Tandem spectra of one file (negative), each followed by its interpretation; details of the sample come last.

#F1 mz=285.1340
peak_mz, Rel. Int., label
52.9294, 36.2, 
59.0139, 90.0, C2H3O2-
59.0549, 34.3, 
87.0089, 100.0, C3H3O3-
121.0297, 48.8, C7H5O2-
267.1980, 49.2, 
285.1365, 43.7, precursor
Annotation?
Best ion formula, uncertain: C14H21O6-. The spectrum may be mixed. RT 384 s. Collision energy 30.

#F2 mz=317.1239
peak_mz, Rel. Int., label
57.0345, 31.0, C3H5O-
59.0137, 100.0, C2H3O2-
87.0089, 26.2, C3H3O3-
87.0453, 20.4, C4H7O2-
88.8838, 16.6, 
99.0453, 70.6, C5H7O2-
127.0760, 18.2, C7H11O2-
143.0717, 19.2, C7H11O3-
202.7975, 14.9, 
Identity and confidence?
Best ion formula, uncertain: C14H21O8-. The spectrum may be mixed. RT 384 s. Collision energy 30.

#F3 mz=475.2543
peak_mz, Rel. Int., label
59.0139, 100.0, C2H3O2-
316.8652, 27.2, 
320.8239, 24.7, 
340.9557, 26.8, 
Which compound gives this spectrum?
The ion is C23H39O10-. A better scan would help confirm this. The spectrum may be mixed. RT 384 s. Collision energy 30.

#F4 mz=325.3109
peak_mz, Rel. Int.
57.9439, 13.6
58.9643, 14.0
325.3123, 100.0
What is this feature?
Best ion formula, uncertain: C21H41O2-. A better scan would help confirm this. The spectrum may be mixed. RT 384 s. Collision energy 30.

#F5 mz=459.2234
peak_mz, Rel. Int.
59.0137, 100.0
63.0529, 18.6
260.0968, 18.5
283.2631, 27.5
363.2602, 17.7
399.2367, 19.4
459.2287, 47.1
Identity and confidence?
The ion is C22H35O10-. A better scan would help confirm this. The spectrum may be mixed. RT 385 s. Collision energy 30.

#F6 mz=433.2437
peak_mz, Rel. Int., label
57.0349, 35.2, C3H5O-
59.0138, 100.0, C2H3O2-
87.0087, 33.0, C3H3O3-
99.0452, 24.9, C5H7O2-
113.0611, 23.4, C6H9O2-
145.0500, 22.4, C6H9O4-
202.9672, 19.6, 
Identity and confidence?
Best ion formula, uncertain: C21H37O9-. The spectrum may be mixed. RT 385 s. Collision energy 30.

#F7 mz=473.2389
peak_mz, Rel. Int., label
59.0139, 100.0, C2H3O2-
87.0087, 30.1, C3H3O3-
111.0098, 20.5, 
120.9069, 19.2, 
299.0743, 22.8, 
333.8246, 21.9, 
339.1439, 20.0, C17H23O7-
Identity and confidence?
Best ion formula, uncertain: C23H37O10-. This ion alone may not settle the call. The spectrum may be mixed. RT 385 s. Collision energy 30.

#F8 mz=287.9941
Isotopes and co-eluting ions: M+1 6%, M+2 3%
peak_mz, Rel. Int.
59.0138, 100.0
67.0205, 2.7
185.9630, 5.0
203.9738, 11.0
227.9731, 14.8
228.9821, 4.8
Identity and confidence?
Precursor loses C2H4O2 to 227.9731. Formula candidates: C8H8N3O5P2-, score 0.66; C6H11NO8PS-, score 0.19. Top candidate: [M-H]- of C8H9N3O5P2. If C8H8N3O5P2-: assigned ions: 227.9731 C6H4N3O3P2-, 203.9738 C4H4N3O3P2-, 59.0138 C2H3O2-. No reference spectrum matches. RT 385 s. Collision energy 30.

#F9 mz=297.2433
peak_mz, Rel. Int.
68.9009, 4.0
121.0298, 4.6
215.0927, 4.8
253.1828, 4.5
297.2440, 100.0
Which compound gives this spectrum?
The ion is C18H33O3-. A better scan would help confirm this. The spectrum may be mixed. RT 385 s. Collision energy 30.

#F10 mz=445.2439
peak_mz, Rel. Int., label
59.0138, 100.0, C2H3O2-
100.8553, 23.8, 
113.0612, 22.8, C6H9O2-
445.2460, 29.0, precursor
Annotation?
Best ion formula, uncertain: C22H37O9-. A better scan would help confirm this. The spectrum may be mixed. RT 386 s. Collision energy 30.

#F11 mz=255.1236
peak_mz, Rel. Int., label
54.0382, 58.0, 
57.0343, 55.0, C3H5O-
74.9538, 53.5, 
87.0092, 71.2, C3H3O3-
173.0454, 71.9, C7H9O5- (C6H10 lost)
199.9536, 49.3, 
255.1240, 100.0, precursor
What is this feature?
Best ion formula, uncertain: C13H19O5-. The spectrum may be mixed. RT 386 s. Collision energy 30.

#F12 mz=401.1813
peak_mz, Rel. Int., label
59.0138, 100.0, C2H3O2-
113.0596, 10.8, 
121.1388, 15.2, 
286.9469, 13.6, 
What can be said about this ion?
The ion is C19H29O9-. A better scan would help confirm this. The spectrum may be mixed. RT 386 s. Collision energy 30.

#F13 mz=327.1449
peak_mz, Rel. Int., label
59.0137, 100.0, C2H3O2-
139.0772, 40.6, C8H11O2-
200.0781, 39.4, 
309.2449, 54.2, 
Best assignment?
The ion is C16H23O7-. A better scan would help confirm this. The spectrum may be mixed. RT 386 s. Collision energy 30.

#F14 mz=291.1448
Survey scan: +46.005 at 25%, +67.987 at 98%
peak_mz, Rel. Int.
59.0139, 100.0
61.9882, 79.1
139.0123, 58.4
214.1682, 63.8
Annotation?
The ion is C13H23O7-. This ion alone may not settle the call. Much of the strong signal is not assigned to this ion. RT 386 s. Collision energy 30.

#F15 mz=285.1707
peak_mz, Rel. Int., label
57.0345, 42.1, C3H5O-
59.0138, 100.0, C2H3O2-
109.8798, 35.8, 
199.0607, 34.7, C9H11O5- (C6H14 lost)
234.2121, 37.3, 
285.1705, 66.9, precursor
Which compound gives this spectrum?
Best ion formula, uncertain: C15H25O5-. The spectrum may be mixed. RT 386 s. Collision energy 30.

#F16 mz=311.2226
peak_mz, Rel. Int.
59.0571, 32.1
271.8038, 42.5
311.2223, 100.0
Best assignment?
Best ion formula, uncertain: C18H31O4-. A better scan would help confirm this. The spectrum may be mixed. RT 386 s. Collision energy 30.

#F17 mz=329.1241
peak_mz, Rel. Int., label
59.0139, 100.0, C2H3O2-
84.9474, 15.6, 
114.9236, 15.0, 
What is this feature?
Best ion formula, uncertain: C15H21O8-. A better scan would help confirm this. The spectrum may be mixed. RT 386 s. Collision energy 30.

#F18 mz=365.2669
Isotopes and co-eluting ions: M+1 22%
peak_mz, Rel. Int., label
59.0137, 11.5, C2H3O2-
87.0087, 3.5, 
120.9553, 3.6, 
264.7629, 3.7, 
270.1572, 4.3, 
271.1628, 3.8, 
283.2641, 100.0, C18H35O2- (C4H2O2 lost)
365.2681, 16.5, precursor
What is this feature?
Best ion formula, uncertain: C22H37O4-. RT 387 s. Collision energy 30.

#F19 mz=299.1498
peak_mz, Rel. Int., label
59.0138, 60.1, C2H3O2-
87.0085, 100.0, C3H3O3-
217.0045, 90.9, 
299.1501, 95.2, precursor
Annotation?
The ion is C15H23O6-. A better scan would help confirm this. The spectrum may be mixed. RT 387 s. Collision energy 30.

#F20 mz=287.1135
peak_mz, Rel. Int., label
59.0138, 100.0, C2H3O2-
87.0086, 11.0, C3H3O3-
116.9953, 5.6, 
203.9736, 8.4, 
227.9728, 9.5, 
287.1147, 12.1, precursor
What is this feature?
Best ion formula, uncertain: C13H19O7-. The spectrum may be mixed. RT 387 s. Collision energy 30.

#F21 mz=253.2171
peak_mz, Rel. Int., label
142.0405, 9.2, 
171.1021, 12.4, 
171.9860, 9.9, 
209.1547, 75.9, C13H21O2- (C3H8 lost)
253.2171, 100.0, precursor
Annotation?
Ion C16H29O2-, likely [M-H]- of C16H30O2; structure open. The spectrum may be mixed. RT 387 s. Collision energy 30.

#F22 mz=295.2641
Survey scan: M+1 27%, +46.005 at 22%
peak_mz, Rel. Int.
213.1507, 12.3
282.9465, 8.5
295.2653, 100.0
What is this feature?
The ion is C19H35O2-. May be an in-source fragment. RT 387 s. Collision energy 30.

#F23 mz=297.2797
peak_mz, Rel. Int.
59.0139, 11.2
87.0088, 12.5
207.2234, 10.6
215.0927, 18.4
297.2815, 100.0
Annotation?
Best ion formula, uncertain: C19H37O2-. A better scan would help confirm this. The spectrum may be mixed. RT 387 s. Collision energy 30.

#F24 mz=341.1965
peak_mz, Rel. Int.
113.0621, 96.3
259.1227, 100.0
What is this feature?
Best ion formula, uncertain: C18H29O6-. A better scan would help confirm this. The spectrum may be mixed. RT 387 s. Collision energy 30.

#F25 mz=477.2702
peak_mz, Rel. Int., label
52.0372, 19.9, 
57.0345, 42.4, C3H5O-
59.0137, 100.0, C2H3O2-
64.9395, 21.3, 
95.0898, 24.2, 
97.0656, 24.2, C6H9O-
113.0616, 31.5, C6H9O2-
134.8732, 23.5, 
216.9029, 26.9, 
269.9729, 24.8, 
303.1348, 30.1, 
What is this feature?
Best ion formula, uncertain: C23H41O10-. A better scan would help confirm this. The spectrum may be mixed. RT 387 s. Collision energy 30.

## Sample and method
Species: Caenorhabditis elegans
MS platform: Thermo Orbitrap ID-X Tribrid
Study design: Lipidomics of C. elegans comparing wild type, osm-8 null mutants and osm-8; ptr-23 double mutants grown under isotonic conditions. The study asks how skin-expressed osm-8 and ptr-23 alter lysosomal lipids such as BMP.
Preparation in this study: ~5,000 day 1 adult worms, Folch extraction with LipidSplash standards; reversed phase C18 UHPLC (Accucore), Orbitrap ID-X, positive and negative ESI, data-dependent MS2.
Sample metadata: medium: NGM plates with OP50, 51 mM NaCl; material: whole worms (day 1 adults); method: negative mode lipidomics, C18; genotype: wild type; time: day 1 adult
Data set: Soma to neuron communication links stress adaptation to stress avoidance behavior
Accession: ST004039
